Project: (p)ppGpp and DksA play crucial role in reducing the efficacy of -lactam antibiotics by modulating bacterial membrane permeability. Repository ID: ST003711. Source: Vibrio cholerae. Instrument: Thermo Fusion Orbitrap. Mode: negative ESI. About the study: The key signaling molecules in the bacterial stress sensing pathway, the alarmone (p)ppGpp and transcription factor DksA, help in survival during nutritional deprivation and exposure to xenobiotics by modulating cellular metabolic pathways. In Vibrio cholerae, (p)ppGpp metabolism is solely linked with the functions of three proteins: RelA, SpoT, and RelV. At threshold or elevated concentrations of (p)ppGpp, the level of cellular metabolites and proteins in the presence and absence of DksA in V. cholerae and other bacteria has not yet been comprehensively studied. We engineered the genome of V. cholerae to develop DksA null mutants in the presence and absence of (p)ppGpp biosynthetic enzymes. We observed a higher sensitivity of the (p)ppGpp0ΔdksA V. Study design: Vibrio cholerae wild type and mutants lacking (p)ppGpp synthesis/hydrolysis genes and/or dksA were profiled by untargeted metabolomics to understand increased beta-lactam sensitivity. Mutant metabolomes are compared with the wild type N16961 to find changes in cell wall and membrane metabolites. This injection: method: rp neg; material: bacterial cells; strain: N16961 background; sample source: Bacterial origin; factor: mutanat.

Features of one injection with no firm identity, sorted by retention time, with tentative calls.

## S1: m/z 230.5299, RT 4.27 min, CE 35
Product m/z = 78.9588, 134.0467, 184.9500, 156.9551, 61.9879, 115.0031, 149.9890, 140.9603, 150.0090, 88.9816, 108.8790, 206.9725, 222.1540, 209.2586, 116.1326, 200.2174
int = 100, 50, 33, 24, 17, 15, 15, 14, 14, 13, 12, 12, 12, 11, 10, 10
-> Reads as inorganic or metal-containing ion. Confidence 0.80.

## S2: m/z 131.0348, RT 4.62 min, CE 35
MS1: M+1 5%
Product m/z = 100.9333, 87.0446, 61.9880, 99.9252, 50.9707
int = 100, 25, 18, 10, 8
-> Ion formula probably C5H7O4-. Some main peaks are unassigned, so the spectrum may be mixed.

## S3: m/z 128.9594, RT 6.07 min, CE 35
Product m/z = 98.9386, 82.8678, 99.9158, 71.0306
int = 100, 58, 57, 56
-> Reads as inorganic or metal-containing ion. Confidence 0.65. The spectrum may be mixed.

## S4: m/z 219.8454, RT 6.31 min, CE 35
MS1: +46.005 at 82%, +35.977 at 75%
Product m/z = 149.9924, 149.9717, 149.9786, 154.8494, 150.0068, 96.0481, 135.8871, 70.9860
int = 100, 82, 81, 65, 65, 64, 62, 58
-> Reads as inorganic or metal-containing ion. Confidence 0.65.

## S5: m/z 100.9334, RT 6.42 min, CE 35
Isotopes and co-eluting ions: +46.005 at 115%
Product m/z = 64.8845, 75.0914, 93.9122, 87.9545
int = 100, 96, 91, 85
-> Reads as inorganic or metal-containing ion. Confidence 0.65.

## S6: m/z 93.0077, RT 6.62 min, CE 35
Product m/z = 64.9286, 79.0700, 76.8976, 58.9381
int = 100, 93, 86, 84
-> Reads as inorganic or metal-containing ion. Confidence 0.65.

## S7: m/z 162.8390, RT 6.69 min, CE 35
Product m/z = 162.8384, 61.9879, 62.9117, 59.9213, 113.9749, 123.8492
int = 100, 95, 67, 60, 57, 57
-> Reads as inorganic or metal-containing ion. Confidence 0.65. The spectrum may be mixed.

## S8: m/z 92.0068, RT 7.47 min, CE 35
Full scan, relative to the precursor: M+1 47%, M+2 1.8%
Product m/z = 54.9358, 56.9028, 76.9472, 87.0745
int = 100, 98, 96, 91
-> Reads as inorganic or metal-containing ion. Confidence 0.65.

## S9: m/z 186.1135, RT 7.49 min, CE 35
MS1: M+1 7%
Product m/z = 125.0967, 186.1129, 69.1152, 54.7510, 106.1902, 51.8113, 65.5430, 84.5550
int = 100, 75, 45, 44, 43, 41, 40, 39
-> Ion formula probably C9H16NO3-. A better scan would help confirm this. Some main peaks are unassigned, so the spectrum may be mixed.

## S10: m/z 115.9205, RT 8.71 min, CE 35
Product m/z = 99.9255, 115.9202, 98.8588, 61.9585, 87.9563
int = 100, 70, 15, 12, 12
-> Reads as inorganic or metal-containing ion. Confidence 0.65.

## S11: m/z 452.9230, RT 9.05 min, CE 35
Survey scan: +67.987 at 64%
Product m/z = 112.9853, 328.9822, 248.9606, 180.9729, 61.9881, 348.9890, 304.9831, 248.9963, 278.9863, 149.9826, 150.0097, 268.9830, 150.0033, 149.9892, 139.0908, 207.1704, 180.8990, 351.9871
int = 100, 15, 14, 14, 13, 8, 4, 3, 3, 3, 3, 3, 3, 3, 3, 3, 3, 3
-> Reads as inorganic or metal-containing ion. Confidence 0.80.

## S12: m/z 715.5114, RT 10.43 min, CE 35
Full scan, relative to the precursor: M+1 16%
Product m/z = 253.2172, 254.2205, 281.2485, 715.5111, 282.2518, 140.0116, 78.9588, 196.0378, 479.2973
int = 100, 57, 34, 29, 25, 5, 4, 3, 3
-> Lipid PE 34:2 (C39H74NO8P, [M-H]-); chains and positions are not fixed. What was isolated is the M+1 isotope of that ion. Confidence 0.91.

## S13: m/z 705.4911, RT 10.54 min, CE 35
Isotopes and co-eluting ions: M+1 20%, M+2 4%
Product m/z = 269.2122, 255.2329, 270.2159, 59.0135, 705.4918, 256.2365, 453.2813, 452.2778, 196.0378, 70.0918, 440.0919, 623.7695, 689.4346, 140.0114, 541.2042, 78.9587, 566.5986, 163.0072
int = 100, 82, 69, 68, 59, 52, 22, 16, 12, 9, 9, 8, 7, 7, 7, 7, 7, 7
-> A weak lead: PE 32:1;O, C37H72NO9P, [M-H]-. What was isolated is the M+1 isotope of that ion. Confidence 0.58.

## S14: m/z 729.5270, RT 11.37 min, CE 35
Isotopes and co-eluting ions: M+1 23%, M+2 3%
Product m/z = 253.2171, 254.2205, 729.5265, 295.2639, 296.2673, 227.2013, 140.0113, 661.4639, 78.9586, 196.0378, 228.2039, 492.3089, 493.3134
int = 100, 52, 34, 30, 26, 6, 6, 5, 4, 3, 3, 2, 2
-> Ion formula probably C40H75NO8P-.

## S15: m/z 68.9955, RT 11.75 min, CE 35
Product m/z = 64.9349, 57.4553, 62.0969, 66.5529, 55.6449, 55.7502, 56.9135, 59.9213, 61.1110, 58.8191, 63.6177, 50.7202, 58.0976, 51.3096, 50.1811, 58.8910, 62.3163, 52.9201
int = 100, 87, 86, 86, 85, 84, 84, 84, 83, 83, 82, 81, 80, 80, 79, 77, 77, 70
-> Reads as inorganic or metal-containing ion. Confidence 0.65.

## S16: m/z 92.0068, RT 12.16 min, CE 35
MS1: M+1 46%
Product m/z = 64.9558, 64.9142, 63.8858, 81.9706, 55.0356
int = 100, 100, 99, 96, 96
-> Reads as inorganic or metal-containing ion. Confidence 0.65.

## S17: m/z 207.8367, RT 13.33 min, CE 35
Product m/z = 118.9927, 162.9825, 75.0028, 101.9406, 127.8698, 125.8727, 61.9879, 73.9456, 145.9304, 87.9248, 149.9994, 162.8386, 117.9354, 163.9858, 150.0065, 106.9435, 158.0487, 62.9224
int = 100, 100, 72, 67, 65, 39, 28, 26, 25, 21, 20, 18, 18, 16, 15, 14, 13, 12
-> Reads as inorganic or metal-containing ion. Confidence 0.80. The spectrum may be mixed.
